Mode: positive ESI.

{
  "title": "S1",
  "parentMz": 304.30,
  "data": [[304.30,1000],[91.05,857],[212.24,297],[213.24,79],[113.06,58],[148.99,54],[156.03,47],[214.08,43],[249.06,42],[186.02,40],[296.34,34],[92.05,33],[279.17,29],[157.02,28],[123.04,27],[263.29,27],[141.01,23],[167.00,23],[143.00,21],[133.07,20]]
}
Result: The ion is C21H38N+. This scan alone may not settle the call. tR 222 s.

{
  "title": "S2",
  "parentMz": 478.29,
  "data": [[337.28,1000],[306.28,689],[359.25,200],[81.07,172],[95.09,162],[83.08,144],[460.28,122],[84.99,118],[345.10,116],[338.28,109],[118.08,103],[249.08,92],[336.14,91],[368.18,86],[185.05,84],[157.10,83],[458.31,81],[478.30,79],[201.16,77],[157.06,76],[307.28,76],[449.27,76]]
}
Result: Probably LPE 18:2, C23H44NO7P, as [M+H]+. tR 224 s.

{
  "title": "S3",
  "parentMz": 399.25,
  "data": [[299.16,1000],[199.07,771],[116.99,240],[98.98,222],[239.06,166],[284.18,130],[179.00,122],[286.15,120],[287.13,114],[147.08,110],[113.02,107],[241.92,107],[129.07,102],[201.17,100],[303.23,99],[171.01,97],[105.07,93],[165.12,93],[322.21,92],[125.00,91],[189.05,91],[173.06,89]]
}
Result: [M+H]+ of C18H39O7P; best candidate, uncertain: Tri(butoxyethyl)phosphate, CCCCOCCOP(=O)(OCCOCCCC)OCCOCCCC. Class: Organic phosphoric acids and derivatives. tR 242 s.
Ranked candidates for C18H39O7P [M+H]+: Tri(butoxyethyl)phosphate, CCCCOCCOP(=O)(OCCOCCCC)OCCOCCCC, p=71%; tris[1-(2-methylpropoxy)ethyl] phosphate, CC(C)COC(C)OP(=O)(OC(C)OCC(C)C)OC(C)OCC(C)C, p=6%; other, p=23%

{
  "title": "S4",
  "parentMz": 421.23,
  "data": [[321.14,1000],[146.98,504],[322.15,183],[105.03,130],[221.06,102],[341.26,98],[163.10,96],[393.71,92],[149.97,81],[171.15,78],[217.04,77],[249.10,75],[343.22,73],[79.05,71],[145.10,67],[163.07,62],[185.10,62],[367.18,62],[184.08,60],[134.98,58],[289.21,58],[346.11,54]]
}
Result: [M+Na]+ of C18H39O7P; best candidate, uncertain: Tri(butoxyethyl)phosphate, CCCCOCCOP(=O)(OCCOCCCC)OCCOCCCC. Class: Organic phosphoric acids and derivatives. tR 242 s.
Ranked candidates for C18H39O7P [M+Na]+: Tri(butoxyethyl)phosphate, CCCCOCCOP(=O)(OCCOCCCC)OCCOCCCC, p=62%; other, p=38%

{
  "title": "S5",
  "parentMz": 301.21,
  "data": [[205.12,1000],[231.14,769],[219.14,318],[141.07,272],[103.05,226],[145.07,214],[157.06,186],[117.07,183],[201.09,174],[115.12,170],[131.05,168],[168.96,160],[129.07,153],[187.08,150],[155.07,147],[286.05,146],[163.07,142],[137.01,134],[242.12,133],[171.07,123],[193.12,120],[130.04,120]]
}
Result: [M+H]+ of C20H28O2; a weak lead is dehydroabietic acid, CC(C)c1ccc2c(c1)CCC1C(C)(C(=O)O)CCCC21C or something close to it. This scan alone may not settle the call. tR 254 s.
Ranked candidates: dehydroabietic acid, CC(C)c1ccc2c(c1)CCC1C(C)(C(=O)O)CCCC21C as [M+H]+, p=32%; 12-Hydroxyabietic acid, CC(C)C1=CC2=CCC3C(C)(C(=O)O)CCCC3(C)C2CC1O as [M+H-H2O]+, p=14%; CCc1c(C)ccc2c1CCC1C(C)(C(=O)O)CCCC21C as [M+H]+, p=7%; CC(C)c1ccc2c(c1)CCC1C(C)(OC=O)CCCC21C as [M+H]+, p=3%; other, p=44%

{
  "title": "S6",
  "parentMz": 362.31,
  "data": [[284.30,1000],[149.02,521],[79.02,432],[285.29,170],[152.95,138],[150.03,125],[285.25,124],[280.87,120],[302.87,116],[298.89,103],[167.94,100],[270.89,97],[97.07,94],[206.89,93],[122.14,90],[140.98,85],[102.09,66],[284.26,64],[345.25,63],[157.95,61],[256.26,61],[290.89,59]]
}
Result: The ion is C23H40NO2+. tR 295 s.

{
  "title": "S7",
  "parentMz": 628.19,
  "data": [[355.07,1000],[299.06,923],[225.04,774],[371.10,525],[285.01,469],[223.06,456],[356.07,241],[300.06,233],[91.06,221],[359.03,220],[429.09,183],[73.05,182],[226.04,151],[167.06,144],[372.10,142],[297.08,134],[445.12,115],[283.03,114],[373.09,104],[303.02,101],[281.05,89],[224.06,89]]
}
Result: Reads as siloxane background ion. tR 303 s.

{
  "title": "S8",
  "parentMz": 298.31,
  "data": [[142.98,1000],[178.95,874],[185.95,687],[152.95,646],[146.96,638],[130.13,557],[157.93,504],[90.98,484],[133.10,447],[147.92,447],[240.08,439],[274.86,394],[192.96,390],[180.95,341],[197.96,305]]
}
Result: Tentative composition C19H40NO+. This scan alone may not settle the call. tR 314 s.

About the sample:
Mass spectrometer: Maxis II HD Bruker q-TOF
Preparation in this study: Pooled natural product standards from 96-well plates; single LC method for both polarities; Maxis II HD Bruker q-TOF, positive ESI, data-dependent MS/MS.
Run type: standard
Data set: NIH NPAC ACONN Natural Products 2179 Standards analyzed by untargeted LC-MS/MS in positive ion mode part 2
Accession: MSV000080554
